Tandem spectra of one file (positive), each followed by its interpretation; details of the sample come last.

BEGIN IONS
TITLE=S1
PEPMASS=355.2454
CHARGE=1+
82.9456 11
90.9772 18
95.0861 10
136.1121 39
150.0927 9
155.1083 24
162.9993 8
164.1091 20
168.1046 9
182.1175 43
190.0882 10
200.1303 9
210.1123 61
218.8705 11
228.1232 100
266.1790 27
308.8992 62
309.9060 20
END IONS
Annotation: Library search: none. No formula scored well. It comes off at 323 s.

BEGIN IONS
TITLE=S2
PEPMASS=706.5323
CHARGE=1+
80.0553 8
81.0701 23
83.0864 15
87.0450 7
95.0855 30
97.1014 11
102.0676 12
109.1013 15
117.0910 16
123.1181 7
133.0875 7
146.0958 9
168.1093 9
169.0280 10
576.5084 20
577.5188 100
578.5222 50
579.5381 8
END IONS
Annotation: Best ion formula, uncertain: C38H75NO8P+. The selected precursor is its M+2 isotope peak. It comes off at 337 s.

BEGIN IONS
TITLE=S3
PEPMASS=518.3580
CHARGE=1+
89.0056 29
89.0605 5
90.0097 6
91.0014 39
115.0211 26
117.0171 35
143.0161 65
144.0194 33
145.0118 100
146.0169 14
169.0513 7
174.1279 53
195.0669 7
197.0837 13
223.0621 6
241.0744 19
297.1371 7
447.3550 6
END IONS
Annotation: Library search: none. No formula scored well. It comes off at 336 s.

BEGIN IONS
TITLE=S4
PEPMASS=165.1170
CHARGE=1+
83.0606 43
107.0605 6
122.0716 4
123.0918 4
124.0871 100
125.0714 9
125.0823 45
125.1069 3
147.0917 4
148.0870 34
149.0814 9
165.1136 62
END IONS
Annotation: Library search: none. No formula scored well. It comes off at 381 s.

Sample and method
Organism or sample type: Zea mays
MS platform: Q-Exactive
Preparation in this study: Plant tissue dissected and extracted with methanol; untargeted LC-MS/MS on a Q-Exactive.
Treatment: untreated control
Extract: methanol
Material: corn plant tissue
Project: Corn-Bacillus Interaction V
Accession: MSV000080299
